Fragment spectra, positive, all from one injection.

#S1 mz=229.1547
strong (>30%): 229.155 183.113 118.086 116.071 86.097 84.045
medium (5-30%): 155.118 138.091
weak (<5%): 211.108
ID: Best ion formula, uncertain: C11H21N2O3+. Class: Carboxylic acids and derivatives. Confidence 0.83. Observed at 0.9 min.
Assigned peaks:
229.155 C11H21N2O3+ (precursor)
183.113 C9H15N2O2+
155.118 C8H15N2O+
138.091 C8H12NO+
118.086 C5H12NO2+
116.071 C5H10NO2+
86.097 C5H12N+
84.045 C4H6NO+

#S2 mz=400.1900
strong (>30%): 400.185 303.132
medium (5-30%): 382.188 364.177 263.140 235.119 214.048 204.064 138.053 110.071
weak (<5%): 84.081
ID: Fragments with one fitting formula: 110.071 C5H8N3+, 84.081 C5H10N+. No formula scored well. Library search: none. Observed at 1.5 min.

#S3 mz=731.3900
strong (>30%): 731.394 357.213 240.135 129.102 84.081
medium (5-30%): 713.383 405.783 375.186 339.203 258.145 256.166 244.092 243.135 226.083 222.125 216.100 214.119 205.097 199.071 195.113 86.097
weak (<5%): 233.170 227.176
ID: Ion C31H55N8O12+, likely [M+H]+ of C31H54N8O12; structure open. Confidence 0.79. Observed at 1.7 min.
Assigned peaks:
731.394 C31H55N8O12+ (precursor)
713.383 C31H53N8O11+
256.166 C12H22N3O3+
244.092 C7H12N6O4+•
240.135 C11H18N3O3+
227.176 C12H23N2O2+
222.125 C11H16N3O2+
216.100 C9H10N7+
214.119 C9H16N3O3+
205.097 C11H13N2O2+
199.071 C8H11N2O4+
195.113 C10H15N2O2+
129.102 C6H13N2O+
86.097 C5H12N+
84.081 C5H10N+

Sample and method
Listed for the study as a whole: Pseudomonas, Bacillus
Acquired on: Q Exactive
Study design: Interaction between Bacillus subtilis 3610 and Pseudomonas chlororaphis PCL1606 colonies on LB agar, including matrix-deficient (Triple) and T6SS mutant strains, sampled over time. LC-MS/MS metabolomics of agar samples from monocultures and pairwise interactions.
Medium: LB agar
Genotype: wild type
Time: 24 h
Data set: Pseud Bac timecourse 2
